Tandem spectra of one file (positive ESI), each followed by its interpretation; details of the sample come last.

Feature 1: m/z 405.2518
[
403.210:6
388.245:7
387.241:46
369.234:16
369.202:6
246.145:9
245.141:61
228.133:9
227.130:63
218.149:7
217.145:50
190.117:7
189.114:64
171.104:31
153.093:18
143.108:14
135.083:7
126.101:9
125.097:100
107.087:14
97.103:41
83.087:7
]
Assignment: Best ion formula, uncertain: C20H37O8+. Retention time: 281 s.
Peaks: 83.087 = C6H11+; 97.103 = C7H13+; 107.087 = C8H11+; 125.097 = C8H13O+; 143.108 = C8H15O2+; 153.093 = C9H13O2+; 171.104 = C9H15O3+; 189.114 = C9H17O4+; 217.145 = C11H21O4+ (loss of C9H16O4); 227.130 = C12H19O4+ (loss of C8H18O4); 245.141 = C12H21O5+ (loss of C8H16O3); 387.241 = C20H35O7+ (loss of H2O)

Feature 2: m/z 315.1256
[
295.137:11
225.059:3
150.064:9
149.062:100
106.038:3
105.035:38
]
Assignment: [M+H]+ of C18H18O5; best candidate, uncertain: Diethylene glycol dibenzoate, O=C(OCCOCCOC(=O)c1ccccc1)c1ccccc1. Retention time: 284 s.
Peaks: 105.035 = C7H5O+; 149.062 = C9H9O2+ (loss of C9H10O3)
Ranked candidates for C18H18O5 [M+H]+: Diethylene glycol dibenzoate, O=C(OCCOCCOC(=O)c1ccccc1)c1ccccc1, p=0.55; not listed, p=0.45

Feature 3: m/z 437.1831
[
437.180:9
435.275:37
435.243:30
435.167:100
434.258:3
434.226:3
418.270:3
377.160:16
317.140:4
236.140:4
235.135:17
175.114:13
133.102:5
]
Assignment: Best ion formula, uncertain: C20H30NaO9+. A better scan would help confirm this. Retention time: 286 s.

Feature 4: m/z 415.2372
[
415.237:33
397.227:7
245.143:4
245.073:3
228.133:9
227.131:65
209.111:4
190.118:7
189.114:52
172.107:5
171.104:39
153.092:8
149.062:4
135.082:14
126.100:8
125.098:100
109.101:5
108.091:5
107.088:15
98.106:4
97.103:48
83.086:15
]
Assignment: Best ion formula, uncertain: C21H35O8+. A better scan would help confirm this. Retention time: 292 s.
Peaks: 83.086 = C6H11+; 109.101 = C8H13+; 125.098 = C8H13O+; 135.082 = C9H11O+; 153.092 = C9H13O2+; 189.114 = C9H17O4+; 397.227 = C21H33O7+ (loss of H2O); 415.237 = C21H35O8+ (precursor)

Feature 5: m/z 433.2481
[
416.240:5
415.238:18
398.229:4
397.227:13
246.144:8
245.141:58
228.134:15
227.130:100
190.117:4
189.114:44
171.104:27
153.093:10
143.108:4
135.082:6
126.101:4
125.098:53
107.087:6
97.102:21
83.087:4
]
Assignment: Probably not a sample metabolite as such: magnesium adduct ion, MgC18H39N3O5S+. Retention time: 293 s.

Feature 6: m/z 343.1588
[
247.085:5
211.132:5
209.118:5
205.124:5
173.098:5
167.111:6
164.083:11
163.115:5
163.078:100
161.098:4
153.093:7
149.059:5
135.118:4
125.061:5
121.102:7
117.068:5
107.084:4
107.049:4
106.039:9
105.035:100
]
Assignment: Ion formula C20H23O5+; adduct and structure open. A better scan would help confirm this. Retention time: 301 s.

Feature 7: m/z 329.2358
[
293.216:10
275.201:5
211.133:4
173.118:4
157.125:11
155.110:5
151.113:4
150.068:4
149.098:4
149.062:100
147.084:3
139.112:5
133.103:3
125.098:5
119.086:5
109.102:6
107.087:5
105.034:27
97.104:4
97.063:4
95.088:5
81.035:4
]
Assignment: Tentatively the lipid FA 18:2;O3 (C18H32O5, [M+H]+). Retention time: 301 s.
Peaks: 81.035 = C5H5O+; 95.088 = C7H11+; 105.034 = C7H5O+; 107.087 = C8H11+; 109.102 = C8H13+; 119.086 = C9H11+; 125.098 = C8H13O+; 139.112 = C9H15O+ (loss of C9H18O4); 149.062 = C9H9O2+ (loss of C9H24O3); 151.113 = C10H15O+ (loss of C8H18O4); 173.118 = C9H17O3+ (loss of C9H16O2); 211.133 = C12H19O3+ (loss of C6H14O2); 275.201 = C18H27O2+ (loss of 3 H2O)

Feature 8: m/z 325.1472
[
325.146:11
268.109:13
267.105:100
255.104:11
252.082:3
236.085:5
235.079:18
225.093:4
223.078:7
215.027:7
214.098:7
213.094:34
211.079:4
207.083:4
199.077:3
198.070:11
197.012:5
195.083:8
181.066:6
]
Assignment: Best ion formula, uncertain: C20H21O4+. A better scan would help confirm this. Retention time: 306 s.
Peaks: 181.066 = C13H9O+ (loss of C7H12O3); 195.083 = C14H11O+ (loss of C6H10O3); 225.093 = C15H13O2+ (loss of C5H8O2); 255.104 = C16H15O3+ (loss of C4H6O); 267.105 = C17H15O3+ (loss of C3H6O); 325.146 = C20H21O4+ (precursor)

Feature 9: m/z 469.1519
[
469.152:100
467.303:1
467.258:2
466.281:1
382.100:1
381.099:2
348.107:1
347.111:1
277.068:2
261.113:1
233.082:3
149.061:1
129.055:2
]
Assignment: C23H26NaO9+; most likely C23H26O9 as [M+Na]+. No structure assigned. Class: Benzene and substituted derivatives. Retention time: 307 s.
Peaks: 129.055 = C6H9O3+; 149.061 = C9H9O2+; 233.082 = C13H13O4+; 261.113 = C15H17O4+; 469.152 = C23H26NaO9+ (precursor)
Ranked candidates for C23H26O9 [M+Na]+: O=C(OCCOCCOC(=O)c1ccccc1C(=O)OCCOCCO)c1ccccc1 (in silico), p=0.22; not listed, p=0.78

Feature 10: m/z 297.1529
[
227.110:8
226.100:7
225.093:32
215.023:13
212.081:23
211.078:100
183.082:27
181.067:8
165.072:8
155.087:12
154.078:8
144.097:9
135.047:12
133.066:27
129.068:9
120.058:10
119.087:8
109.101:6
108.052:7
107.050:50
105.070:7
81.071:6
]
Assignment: By mass alone: 81.071 C6H9+. Tentative formulas, best first: C16H25O3S+, score 0.31. Retention time: 307 s.

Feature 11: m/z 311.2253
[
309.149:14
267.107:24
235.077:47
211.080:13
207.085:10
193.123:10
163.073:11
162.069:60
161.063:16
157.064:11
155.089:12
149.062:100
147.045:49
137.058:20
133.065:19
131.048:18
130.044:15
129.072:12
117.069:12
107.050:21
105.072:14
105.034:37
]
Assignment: Ion formula C18H31O4+; adduct and structure open. A better scan would help confirm this. Retention time: 308 s.
Peaks: 105.034 = C7H5O+; 107.050 = C7H7O+; 117.069 = C9H9+ (loss of C9H22O4); 129.072 = C10H9+ (loss of C8H22O4); 131.048 = C9H7O+ (loss of C9H24O3); 133.065 = C9H9O+ (loss of C9H22O3); 137.058 = C8H9O2+ (loss of C10H22O2); 147.045 = C9H7O2+ (loss of C9H24O2); 149.062 = C9H9O2+ (loss of C9H22O2); 157.064 = C11H9O+ (loss of C7H22O3); 193.123 = C12H17O2+ (loss of C6H14O2)

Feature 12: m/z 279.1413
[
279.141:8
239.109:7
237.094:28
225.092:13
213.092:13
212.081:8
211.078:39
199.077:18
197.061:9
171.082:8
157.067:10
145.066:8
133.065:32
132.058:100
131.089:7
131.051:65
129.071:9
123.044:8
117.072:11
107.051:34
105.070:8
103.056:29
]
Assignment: Precursor loses C3H6 to 237.094, C5H8 to 211.078. Tentative formulas, best first: C16H23O2S+, score 0.35. Retention time: 309 s.

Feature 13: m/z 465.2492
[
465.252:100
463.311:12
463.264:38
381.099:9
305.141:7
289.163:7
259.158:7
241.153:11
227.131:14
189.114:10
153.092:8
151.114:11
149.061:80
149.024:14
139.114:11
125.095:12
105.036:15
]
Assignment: Best ion formula, uncertain: C23H38NaO8+. Retention time: 309 s.
Peaks: 139.114 = C9H15O+; 149.024 = C8H5O3+; 149.061 = C9H9O2+; 153.092 = C9H13O2+; 189.114 = C9H17O4+; 227.131 = C12H19O4+; 465.252 = C23H38NaO8+ (precursor)

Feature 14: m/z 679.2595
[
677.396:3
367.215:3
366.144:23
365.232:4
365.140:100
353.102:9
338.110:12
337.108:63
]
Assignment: Tentative formulas, best first: C33H43O15+, score 0.42. Retention time: 310 s.

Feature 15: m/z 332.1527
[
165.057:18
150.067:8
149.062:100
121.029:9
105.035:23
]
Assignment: [M+NH4]+ of C18H18O5, probably Diethylene glycol dibenzoate, O=C(OCCOCCOC(=O)c1ccccc1)c1ccccc1. Class: Benzene and substituted derivatives. A better scan would help confirm this. Retention time: 314 s.
Peaks: 105.035 = C7H5O+ benzoyl; 121.029 = C7H5O2+ (*OC(=O)c1ccccc1); 149.062 = C9H9O2+ (*CCOC(=O)c1ccccc1); 165.057 = C9H9O3+ (*OCCOC(=O)c1ccccc1)
Ranked candidates for C18H18O5 [M+NH4]+: Diethylene glycol dibenzoate, O=C(OCCOCCOC(=O)c1ccccc1)c1ccccc1, p=0.83; not listed, p=0.17

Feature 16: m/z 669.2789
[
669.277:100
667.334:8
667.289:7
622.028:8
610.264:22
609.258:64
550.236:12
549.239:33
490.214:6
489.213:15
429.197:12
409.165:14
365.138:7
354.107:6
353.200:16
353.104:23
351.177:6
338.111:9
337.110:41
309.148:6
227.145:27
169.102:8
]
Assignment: Best ion formula, uncertain: C30H46NaO15+. A better scan would help confirm this. Retention time: 317 s.
Peaks: 169.102 = C13H13+; 227.145 = C16H19O+; 353.200 = C19H29O6+; 409.165 = C15H30NaO11+; 429.197 = C17H33O12+; 489.213 = C24H34NaO9+ (loss of C6H12O6); 549.239 = C28H37O11+ (loss of C2H9NaO4); 669.277 = C30H46NaO15+ (precursor)

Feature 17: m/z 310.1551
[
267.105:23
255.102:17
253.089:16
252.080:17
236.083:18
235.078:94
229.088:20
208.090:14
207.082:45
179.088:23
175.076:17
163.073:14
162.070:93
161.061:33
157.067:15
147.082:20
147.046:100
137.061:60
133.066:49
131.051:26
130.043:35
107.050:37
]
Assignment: Tentative formulas, best first: C18H20N3O2+, score 0.76. If right, neutral C18H19N3O2, [M+H]+. If C18H20N3O2+: main product ions: 252.080 C14H10N3O2+, 235.078 C16H11O2+, 207.082 C15H11O+, 175.076 C11H11O2+, 161.061 C10H9O2+, 147.082 C10H11O+, 147.046 C9H7O2+, 137.061 C8H9O2+, 133.066 C9H9O+, 131.051 C9H7O+, 107.050 C7H7O+. Retention time: 320 s.

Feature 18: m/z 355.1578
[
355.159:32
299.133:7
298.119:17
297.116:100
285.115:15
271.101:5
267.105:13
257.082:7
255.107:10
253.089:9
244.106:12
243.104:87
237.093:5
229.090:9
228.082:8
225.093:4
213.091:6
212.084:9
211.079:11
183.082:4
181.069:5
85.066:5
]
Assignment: Best ion formula, uncertain: C21H23O5+. A better scan would help confirm this. Retention time: 320 s.
Peaks: 85.066 = C5H9O+; 183.082 = C13H11O+ (loss of C8H12O4); 213.091 = C14H13O2+ (loss of C7H10O3); 225.093 = C15H13O2+ (loss of C6H10O3); 237.093 = C16H13O2+ (loss of C5H10O3); 243.104 = C15H15O3+ (loss of C6H8O2); 253.089 = C16H13O3+ (loss of C5H10O2); 257.082 = C15H13O4+ (loss of C6H10O); 267.105 = C17H15O3+ (loss of C4H8O2); 285.115 = C17H17O4+ (loss of C4H6O); 297.116 = C18H17O4+ (loss of C3H6O)

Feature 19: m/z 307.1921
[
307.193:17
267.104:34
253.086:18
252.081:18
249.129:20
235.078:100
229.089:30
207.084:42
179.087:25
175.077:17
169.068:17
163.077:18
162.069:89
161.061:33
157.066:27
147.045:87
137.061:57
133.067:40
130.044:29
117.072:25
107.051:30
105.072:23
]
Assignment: Ion formula C18H27O4+; adduct and structure open. A better scan would help confirm this. Much of the strong signal is not assigned to this ion. Retention time: 322 s.

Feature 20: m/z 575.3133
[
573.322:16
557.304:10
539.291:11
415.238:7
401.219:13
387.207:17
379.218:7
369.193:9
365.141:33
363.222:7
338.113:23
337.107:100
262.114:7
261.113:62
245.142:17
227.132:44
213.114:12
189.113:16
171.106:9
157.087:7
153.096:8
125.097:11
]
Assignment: Best ion formula, uncertain: C28H47O12+. A better scan would help confirm this. Much of the strong signal is not assigned to this ion. Retention time: 329 s.

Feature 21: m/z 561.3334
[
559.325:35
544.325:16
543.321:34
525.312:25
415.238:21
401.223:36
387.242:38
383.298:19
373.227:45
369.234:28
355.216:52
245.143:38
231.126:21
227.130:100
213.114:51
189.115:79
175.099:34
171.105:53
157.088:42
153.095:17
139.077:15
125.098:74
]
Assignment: Best ion formula, uncertain: C28H49O11+. Retention time: 331 s.
Peaks: 125.098 = C8H13O+; 139.077 = C8H11O2+; 157.088 = C8H13O3+; 175.099 = C8H15O4+; 213.114 = C11H17O4+; 227.130 = C12H19O4+; 231.126 = C11H19O5+; 355.216 = C19H31O6+; 373.227 = C19H33O7+ (loss of C9H16O4); 383.298 = C26H39O2+ (loss of C2H10O9); 387.242 = C20H35O7+ (loss of C8H14O4); 415.238 = C21H35O8+ (loss of C7H14O3); 525.312 = C28H45O9+ (loss of 2 H2O); 543.321 = C28H47O10+ (loss of H2O)

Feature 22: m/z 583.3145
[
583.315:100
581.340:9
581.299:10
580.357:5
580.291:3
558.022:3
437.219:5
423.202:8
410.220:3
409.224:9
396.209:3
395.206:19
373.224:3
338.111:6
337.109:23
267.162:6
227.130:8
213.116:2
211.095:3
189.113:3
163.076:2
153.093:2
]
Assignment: C28H48NaO11+; most likely C28H48O11 as [M+Na]+. No structure assigned. Retention time: 332 s.
Peaks: 153.093 = C9H13O2+; 163.076 = C10H11O2+; 189.113 = C9H17O4+; 227.130 = C12H19O4+; 267.162 = C15H23O4+; 337.109 = C11H22NaO10+; 423.202 = C20H32NaO8+ (loss of C8H16O3); 437.219 = C21H34NaO8+ (loss of C7H14O3); 583.315 = C28H48NaO11+ (precursor)

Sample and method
Source: Homo sapiens
MS platform: maXis
Preparation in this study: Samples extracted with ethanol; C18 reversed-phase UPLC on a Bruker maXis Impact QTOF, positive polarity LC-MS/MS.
Sample: clinical group: healthy late preterm infant; method: C18 RP-UPLC maXis Impact positive mode; material: skin swab
Repository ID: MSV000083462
